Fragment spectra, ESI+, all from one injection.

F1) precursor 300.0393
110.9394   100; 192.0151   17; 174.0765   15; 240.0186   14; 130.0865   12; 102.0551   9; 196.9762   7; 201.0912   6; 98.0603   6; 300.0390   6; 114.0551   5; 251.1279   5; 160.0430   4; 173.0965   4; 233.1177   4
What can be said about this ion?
Small ions: 130.0865 C6H12NO2+, 102.0551 C4H8NO2+, 98.0603 C5H8NO+. tR 8.6 min.

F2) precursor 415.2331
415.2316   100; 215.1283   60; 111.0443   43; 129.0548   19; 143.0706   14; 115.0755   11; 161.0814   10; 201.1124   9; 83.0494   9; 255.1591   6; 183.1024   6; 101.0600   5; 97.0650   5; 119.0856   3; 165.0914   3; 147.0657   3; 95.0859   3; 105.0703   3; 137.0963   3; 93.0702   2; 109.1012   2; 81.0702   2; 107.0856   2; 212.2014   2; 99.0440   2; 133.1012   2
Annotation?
Small ions: 143.0706 C7H11O3+, 129.0548 C6H9O3+, 119.0856 C9H11+, 115.0755 C6H11O2+, 111.0443 C6H7O2+, 101.0600 C5H9O2+, 97.0650 C6H9O+, 83.0494 C5H7O+. tR 9.2 min.

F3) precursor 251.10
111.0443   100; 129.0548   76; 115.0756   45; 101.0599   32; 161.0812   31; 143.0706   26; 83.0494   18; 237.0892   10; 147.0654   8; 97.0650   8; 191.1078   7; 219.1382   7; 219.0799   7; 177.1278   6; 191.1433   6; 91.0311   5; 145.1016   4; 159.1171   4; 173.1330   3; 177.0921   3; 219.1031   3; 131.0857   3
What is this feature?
Small ions: 161.0812 C7H13O4+, 143.0706 C7H11O3+, 129.0548 C6H9O3+, 115.0756 C6H11O2+, 111.0443 C6H7O2+, 101.0599 C5H9O2+, 97.0650 C6H9O+, 83.0494 C5H7O+. tR 9.4 min.

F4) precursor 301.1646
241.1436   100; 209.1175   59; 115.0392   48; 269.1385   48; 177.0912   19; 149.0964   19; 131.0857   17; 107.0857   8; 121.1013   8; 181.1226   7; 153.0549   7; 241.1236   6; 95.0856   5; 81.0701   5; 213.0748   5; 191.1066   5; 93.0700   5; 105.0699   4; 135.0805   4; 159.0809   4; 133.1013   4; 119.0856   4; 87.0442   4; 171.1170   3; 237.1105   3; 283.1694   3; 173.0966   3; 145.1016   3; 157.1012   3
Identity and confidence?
Small ions: 153.0549 C8H9O3+, 149.0964 C10H13O+, 121.1013 C9H13+, 115.0392 C5H7O3+, 107.0857 C8H11+, 95.0856 C7H11+, 81.0701 C6H9+. tR 8.9 min.

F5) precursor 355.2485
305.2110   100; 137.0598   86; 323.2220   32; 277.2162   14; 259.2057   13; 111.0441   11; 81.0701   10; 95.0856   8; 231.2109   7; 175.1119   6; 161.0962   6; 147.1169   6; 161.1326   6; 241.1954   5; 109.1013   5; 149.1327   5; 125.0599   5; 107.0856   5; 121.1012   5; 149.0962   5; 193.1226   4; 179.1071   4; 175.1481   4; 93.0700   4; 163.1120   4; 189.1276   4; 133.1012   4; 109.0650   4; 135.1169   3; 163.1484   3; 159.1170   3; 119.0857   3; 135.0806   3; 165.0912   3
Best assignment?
Small ions: 161.1326 C12H17+, 147.1169 C11H15+, 111.0441 C6H7O2+, 109.1013 C8H13+, 95.0856 C7H11+, 81.0701 C6H9+. tR 10.5 min.

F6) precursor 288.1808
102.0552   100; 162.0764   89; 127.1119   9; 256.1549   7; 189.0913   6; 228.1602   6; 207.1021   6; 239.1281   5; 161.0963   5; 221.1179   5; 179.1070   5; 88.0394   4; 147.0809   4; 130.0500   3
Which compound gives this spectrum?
Small ions: 162.0764 C6H12NO4+, 127.1119 C8H15O+, 102.0552 C4H8NO2+. tR 8.4 min.

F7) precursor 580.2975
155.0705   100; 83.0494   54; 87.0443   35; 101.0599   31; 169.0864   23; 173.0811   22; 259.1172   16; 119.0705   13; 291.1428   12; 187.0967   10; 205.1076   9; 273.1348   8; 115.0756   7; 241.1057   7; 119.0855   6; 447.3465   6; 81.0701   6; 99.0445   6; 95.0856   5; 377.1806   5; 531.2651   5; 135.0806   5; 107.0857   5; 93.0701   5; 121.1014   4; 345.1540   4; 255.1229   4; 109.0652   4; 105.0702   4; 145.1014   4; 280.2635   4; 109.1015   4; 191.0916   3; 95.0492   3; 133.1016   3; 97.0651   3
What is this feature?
Small ions: 155.0705 C8H11O3+, 119.0855 C9H11+, 119.0705 C5H11O3+, 115.0756 C6H11O2+, 101.0599 C5H9O2+, 99.0445 C5H7O2+, 95.0856 C7H11+, 87.0443 C4H7O2+, 83.0494 C5H7O+, 81.0701 C6H9+. tR 9.6 min.

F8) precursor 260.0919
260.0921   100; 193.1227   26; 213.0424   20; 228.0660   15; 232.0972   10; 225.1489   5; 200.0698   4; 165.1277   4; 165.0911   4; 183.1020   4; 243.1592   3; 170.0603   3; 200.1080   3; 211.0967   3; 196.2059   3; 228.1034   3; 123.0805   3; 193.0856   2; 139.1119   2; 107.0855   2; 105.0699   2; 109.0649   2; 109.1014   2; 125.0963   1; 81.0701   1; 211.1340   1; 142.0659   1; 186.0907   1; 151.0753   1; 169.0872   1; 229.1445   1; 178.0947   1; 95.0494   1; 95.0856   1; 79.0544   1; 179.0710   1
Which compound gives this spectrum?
Small ions: 123.0805 C8H11O+, 109.0649 C7H9O+, 107.0855 C8H11+, 105.0699 C8H9+, 81.0701 C6H9+. tR 8.0 min.

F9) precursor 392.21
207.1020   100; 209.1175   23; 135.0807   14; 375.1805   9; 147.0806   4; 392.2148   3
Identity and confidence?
Small ions: 135.0807 C9H11O+. tR 8.7 min.

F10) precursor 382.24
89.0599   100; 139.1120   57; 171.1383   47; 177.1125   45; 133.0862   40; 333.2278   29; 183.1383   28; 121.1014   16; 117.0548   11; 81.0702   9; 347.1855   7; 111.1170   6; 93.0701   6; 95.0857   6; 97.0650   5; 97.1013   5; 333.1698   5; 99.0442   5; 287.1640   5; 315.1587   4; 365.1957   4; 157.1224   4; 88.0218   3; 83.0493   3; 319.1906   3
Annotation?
Small ions: 171.1383 C10H19O2+, 139.1120 C9H15O+, 133.0862 C6H13O3+, 121.1014 C9H13+, 117.0548 C5H9O3+, 111.1170 C8H15+, 97.1013 C7H13+, 97.0650 C6H9O+, 95.0857 C7H11+, 93.0701 C7H9+, 89.0599 C4H9O2+, 81.0702 C6H9+. tR 8.6 min.

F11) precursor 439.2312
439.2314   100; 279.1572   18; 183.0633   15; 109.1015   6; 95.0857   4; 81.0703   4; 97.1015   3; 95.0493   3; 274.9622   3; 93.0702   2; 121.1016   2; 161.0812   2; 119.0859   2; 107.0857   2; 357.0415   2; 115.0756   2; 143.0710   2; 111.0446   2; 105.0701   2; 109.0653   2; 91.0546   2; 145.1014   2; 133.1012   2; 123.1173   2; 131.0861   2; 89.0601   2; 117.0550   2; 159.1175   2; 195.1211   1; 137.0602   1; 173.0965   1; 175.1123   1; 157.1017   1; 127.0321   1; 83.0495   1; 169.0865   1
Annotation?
Small ions: 161.0812 C7H13O4+, 159.1175 C12H15+, 157.1017 C12H13+, 145.1014 C11H13+, 143.0710 C7H11O3+, 133.1012 C10H13+, 131.0861 C10H11+, 123.1173 C9H15+, 121.1016 C9H13+, 119.0859 C9H11+, 117.0550 C5H9O3+, 115.0756 C6H11O2+, 111.0446 C6H7O2+, 109.1015 C8H13+, 109.0653 C7H9O+, 107.0857 C8H11+, 105.0701 C8H9+, 97.1015 C7H13+, 95.0857 C7H11+, 95.0493 C6H7O+, 93.0702 C7H9+, 91.0546 C7H7+, 89.0601 C4H9O2+, 83.0495 C5H7O+, 81.0703 C6H9+. tR 10.2 min.

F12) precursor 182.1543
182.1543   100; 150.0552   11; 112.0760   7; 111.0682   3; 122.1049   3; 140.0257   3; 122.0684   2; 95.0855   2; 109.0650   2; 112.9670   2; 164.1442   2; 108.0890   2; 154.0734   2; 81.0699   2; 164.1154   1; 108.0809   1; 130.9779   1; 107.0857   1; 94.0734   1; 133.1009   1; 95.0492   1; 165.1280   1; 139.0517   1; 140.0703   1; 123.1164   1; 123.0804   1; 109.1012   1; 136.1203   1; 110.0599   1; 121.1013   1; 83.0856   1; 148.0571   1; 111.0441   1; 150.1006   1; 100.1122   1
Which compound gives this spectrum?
Small ions: 165.1280 C11H17O+, 164.1442 C11H18N+, 123.1164 C9H15+, 121.1013 C9H13+, 112.0760 C6H10NO+, 109.1012 C8H13+, 109.0650 C7H9O+, 108.0809 C7H10N+, 107.0857 C8H11+, 95.0855 C7H11+, 95.0492 C6H7O+, 83.0856 C6H11+, 81.0699 C6H9+. tR 8.0 min.

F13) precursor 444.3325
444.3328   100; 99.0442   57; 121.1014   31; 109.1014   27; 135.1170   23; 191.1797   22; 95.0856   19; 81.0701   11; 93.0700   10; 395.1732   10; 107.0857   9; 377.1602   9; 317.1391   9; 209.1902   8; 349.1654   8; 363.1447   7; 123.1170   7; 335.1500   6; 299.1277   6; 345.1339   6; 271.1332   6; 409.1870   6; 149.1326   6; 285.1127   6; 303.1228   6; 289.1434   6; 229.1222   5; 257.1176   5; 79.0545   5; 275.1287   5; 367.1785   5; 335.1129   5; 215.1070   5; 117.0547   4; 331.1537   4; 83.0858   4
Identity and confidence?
Small ions: 149.1326 C11H17+, 135.1170 C10H15+, 123.1170 C9H15+, 121.1014 C9H13+, 117.0547 C5H9O3+, 109.1014 C8H13+, 107.0857 C8H11+, 99.0442 C5H7O2+, 95.0856 C7H11+, 93.0700 C7H9+, 83.0858 C6H11+, 81.0701 C6H9+, 79.0545 C6H7+. tR 7.9 min.

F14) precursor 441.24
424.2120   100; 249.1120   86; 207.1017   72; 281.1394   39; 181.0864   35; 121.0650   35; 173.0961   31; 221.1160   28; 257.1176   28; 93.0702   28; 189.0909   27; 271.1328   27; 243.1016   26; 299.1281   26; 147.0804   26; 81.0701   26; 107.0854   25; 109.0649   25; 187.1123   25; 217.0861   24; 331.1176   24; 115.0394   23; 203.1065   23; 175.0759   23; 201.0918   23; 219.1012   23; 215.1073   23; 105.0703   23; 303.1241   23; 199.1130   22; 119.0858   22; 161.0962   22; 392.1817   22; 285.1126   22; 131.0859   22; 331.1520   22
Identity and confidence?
Small ions: 131.0859 C10H11+, 121.0650 C8H9O+, 119.0858 C9H11+, 115.0394 C5H7O3+, 109.0649 C7H9O+, 107.0854 C8H11+, 105.0703 C8H9+, 93.0702 C7H9+, 81.0701 C6H9+. tR 7.5 min.

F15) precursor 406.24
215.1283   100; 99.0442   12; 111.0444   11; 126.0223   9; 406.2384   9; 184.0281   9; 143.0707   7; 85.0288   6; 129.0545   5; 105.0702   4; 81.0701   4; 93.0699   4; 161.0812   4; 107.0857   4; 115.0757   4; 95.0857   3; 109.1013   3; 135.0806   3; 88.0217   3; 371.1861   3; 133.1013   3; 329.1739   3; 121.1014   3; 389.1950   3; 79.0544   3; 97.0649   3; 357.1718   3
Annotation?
Small ions: 143.0707 C7H11O3+, 111.0444 C6H7O2+, 99.0442 C5H7O2+, 85.0288 C4H5O2+. tR 9.6 min.

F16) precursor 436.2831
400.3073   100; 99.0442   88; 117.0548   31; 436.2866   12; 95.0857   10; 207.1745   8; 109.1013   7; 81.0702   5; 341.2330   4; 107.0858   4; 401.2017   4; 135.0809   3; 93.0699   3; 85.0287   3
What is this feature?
Small ions: 117.0548 C5H9O3+, 109.1013 C8H13+, 99.0442 C5H7O2+, 95.0857 C7H11+, 81.0702 C6H9+. tR 7.8 min.

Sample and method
Source given for the study: environmental samples
Instrument: Q Exactive
Study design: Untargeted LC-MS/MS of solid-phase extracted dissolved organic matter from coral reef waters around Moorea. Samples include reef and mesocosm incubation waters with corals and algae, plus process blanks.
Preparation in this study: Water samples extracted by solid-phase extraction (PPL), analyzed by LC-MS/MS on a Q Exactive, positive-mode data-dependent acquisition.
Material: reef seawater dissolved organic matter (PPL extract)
Extract: solid-phase extraction (PPL)
Setting: coral reef, Moorea
Data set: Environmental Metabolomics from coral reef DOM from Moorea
